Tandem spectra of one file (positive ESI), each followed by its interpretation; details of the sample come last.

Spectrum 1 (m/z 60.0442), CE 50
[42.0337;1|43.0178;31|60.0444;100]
The ion is C2H6NO+. Confidence 1.00. The spectrum may be mixed. Retention 463 s.
Peaks: 42.0337 C2H4N+ (H2O lost); 43.0178 C2H3O+ (NH3 lost); 60.0444 C2H6NO+ precursor

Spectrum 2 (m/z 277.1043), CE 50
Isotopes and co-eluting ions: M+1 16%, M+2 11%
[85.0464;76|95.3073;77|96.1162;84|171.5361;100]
Best ion formula, uncertain: C10H22KO6+. This ion alone may not settle the call. Some main peaks are unassigned, so the spectrum may be mixed. Retention 463 s.

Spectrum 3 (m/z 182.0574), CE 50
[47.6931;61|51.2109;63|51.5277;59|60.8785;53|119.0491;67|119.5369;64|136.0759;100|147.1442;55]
Best ion formula, uncertain: C7H13KNO2+. This ion alone may not settle the call. Some main peaks are unassigned, so the spectrum may be mixed. The spectrum may be mixed. Retention 463 s.

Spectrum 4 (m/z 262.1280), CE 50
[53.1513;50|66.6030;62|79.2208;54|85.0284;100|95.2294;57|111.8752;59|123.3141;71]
The ion is C11H20NO6+. This scan alone may not settle the call. Some main peaks are unassigned, so the spectrum may be mixed. Retention 464 s.

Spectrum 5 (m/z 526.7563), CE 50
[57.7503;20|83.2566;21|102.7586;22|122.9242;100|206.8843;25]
Reads as inorganic or metal-containing ion. This scan alone may not settle the call. Confidence 0.78. Retention 464 s.

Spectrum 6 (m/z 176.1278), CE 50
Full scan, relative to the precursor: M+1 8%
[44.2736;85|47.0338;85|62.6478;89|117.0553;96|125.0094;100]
The ion is C8H18NO3+. Some main peaks are unassigned, so the spectrum may be mixed. Retention 464 s.

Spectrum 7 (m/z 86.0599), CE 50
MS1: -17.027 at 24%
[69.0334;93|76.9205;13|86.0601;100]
The ion is C4H8NO+. This scan alone may not settle the call. Confidence 0.98. Retention 464 s.
Peaks: 69.0334 C4H5O+ (NH3 lost); 86.0601 C4H8NO+ precursor

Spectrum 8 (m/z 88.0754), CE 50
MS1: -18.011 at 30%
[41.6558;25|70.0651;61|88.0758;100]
Likely formula C4H9NO ([M+H]+, ion C4H10NO+). This scan alone may not settle the call. Confidence 0.90. Retention 464 s.
Possible structures for C4H9NO [M+H]+ (probability): 0.19 2-(1-Aziridinyl)ethanol, OCCN1CC1; 0.05 Dimethylacetamide, CC(=O)N(C)C; 0.05 pyrrolidin-3-ol, OC1CCNC1; 0.03 2-methylazetidin-2-ol, CC1(O)CCN1; 0.68 something else
Peaks: 70.0651 C4H8N+ (H2O lost); 88.0758 C4H10NO+ precursor

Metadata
MS platform: Thermo Orbitrap Exploris 240
Sample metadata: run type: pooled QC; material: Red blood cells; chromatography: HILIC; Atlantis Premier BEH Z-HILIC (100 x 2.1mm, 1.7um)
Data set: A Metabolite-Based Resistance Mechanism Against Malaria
